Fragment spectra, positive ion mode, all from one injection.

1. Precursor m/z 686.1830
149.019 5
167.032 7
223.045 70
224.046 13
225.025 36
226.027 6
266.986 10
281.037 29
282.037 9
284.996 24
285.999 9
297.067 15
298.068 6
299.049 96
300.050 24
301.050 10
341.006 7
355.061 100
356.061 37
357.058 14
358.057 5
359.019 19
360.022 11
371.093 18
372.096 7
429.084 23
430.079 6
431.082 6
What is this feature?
Candidate ion formulas, none certain: C29H37NO16P+ (100% of fragment height). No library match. Retention 9.1 min.

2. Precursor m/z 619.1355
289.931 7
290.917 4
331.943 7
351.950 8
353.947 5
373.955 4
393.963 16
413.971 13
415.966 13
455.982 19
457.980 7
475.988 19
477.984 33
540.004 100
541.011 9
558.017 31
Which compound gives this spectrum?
Reads as inorganic or metal-containing ion. (p = 0.80). Retention 7.7 min.

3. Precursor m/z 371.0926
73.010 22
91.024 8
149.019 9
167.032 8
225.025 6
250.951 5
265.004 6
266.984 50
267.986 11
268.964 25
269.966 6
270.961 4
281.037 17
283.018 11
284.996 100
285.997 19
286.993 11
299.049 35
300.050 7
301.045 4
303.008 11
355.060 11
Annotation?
Candidate ion formulas, none certain: C15H19N2O7S+ (72% of fragment height). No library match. Retention 7.8 min.

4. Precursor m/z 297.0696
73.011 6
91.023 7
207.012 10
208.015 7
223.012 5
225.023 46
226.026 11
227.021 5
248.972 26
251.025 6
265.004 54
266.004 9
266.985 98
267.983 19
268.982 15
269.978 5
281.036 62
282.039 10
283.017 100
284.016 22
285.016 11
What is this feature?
Reads as metal adduct ion. (p = 0.70). Retention 6.4 min.

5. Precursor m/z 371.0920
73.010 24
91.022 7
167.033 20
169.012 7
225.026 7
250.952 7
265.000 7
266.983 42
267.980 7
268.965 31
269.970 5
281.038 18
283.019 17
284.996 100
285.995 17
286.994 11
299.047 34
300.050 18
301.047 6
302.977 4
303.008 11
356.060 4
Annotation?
Candidate ion formulas, none certain: C15H19N2O7S+ (84% of fragment height). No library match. Retention 6.4 min.

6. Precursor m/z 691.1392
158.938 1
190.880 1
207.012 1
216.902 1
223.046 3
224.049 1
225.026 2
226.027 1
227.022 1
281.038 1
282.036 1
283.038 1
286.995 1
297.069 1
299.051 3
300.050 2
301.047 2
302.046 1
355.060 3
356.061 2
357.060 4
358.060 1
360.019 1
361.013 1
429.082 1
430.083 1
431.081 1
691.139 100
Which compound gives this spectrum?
Candidate ion formulas, none certain: C27H31O21+ (92% of fragment height). The first would be C27H30O21 as [M+H]+. Assuming C27H31O21+: fragments: 431.081 C17H19O13+, 357.060 C18H13O8+, 225.026 C6H9O9+, 223.046 C7H11O8+, 207.012 C6H7O8+. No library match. Retention 9.1 min.

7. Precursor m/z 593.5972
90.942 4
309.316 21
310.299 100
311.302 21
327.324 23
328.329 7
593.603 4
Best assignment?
Candidate ion formulas, none certain: C38H77N2O2+ (53% of fragment height). The first would be C38H76N2O2 as [M+H]+. Assuming C38H77N2O2+: assigned ions: 327.324 C21H43O2+, 309.316 C21H41O+. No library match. Retention 9.2 min.

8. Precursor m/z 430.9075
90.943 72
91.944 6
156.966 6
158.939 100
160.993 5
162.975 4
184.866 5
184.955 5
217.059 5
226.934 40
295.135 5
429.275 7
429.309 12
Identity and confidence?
Reads as inorganic or metal-containing ion. (p = 0.80). Retention 10.0 min.

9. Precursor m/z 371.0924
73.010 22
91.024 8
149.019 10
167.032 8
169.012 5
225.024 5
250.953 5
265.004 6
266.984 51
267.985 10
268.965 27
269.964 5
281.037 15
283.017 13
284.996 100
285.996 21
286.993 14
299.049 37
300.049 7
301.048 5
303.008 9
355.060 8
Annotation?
Candidate ion formulas, none certain: C15H19N2O7S+ (68% of fragment height). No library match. Retention 7.2 min.

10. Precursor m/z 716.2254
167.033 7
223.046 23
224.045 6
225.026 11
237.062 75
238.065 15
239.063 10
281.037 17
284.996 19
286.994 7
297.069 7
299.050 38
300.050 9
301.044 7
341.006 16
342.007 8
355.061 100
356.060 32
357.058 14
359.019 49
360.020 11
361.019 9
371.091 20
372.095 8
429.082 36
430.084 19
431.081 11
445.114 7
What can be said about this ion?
Candidate ion formulas, none certain: C34H38NO16+ (100% of fragment height). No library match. Retention 9.2 min.

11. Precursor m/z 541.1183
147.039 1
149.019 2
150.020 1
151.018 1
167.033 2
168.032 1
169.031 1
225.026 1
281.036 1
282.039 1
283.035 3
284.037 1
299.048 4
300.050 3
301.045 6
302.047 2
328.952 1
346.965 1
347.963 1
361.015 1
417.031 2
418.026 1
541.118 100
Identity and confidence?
Candidate ion formulas, none certain: C17H26N4O14P+ (100% of fragment height). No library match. Retention 9.4 min.

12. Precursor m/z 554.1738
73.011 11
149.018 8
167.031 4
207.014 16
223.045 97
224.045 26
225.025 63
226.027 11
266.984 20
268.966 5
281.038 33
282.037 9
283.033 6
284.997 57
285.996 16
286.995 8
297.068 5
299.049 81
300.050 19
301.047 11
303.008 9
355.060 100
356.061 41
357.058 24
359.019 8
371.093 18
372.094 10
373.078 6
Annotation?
Candidate ion formulas, none certain: C21H32NO16+ (92% of fragment height); C25H32NO11S+ (100% of fragment height). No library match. Retention 7.2 min.

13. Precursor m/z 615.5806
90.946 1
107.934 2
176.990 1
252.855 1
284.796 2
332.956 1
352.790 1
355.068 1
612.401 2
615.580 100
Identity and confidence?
Reads as inorganic or metal-containing ion. This scan alone may not settle the call. (p = 0.78). Retention 9.2 min.

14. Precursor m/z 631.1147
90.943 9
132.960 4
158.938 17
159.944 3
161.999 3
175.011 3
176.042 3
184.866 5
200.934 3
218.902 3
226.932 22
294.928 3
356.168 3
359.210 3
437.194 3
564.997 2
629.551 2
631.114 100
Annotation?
Reads as inorganic or metal-containing ion. This scan alone may not settle the call. (p = 0.78). Retention 9.9 min.

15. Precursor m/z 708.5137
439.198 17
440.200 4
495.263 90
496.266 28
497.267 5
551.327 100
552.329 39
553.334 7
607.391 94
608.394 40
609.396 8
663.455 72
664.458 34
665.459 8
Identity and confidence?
Mass differences fit C2H7N to 663.455. Candidate ion formulas, none certain: C37H75NO9P+ (97% of fragment height). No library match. Retention 10.1 min.

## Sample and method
MS platform: maXis
This injection: run type: blank; method: C18 reversed phase, ESI, maXis Q-TOF
Project: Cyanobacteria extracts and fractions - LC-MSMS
Tags: Cyanobacteria
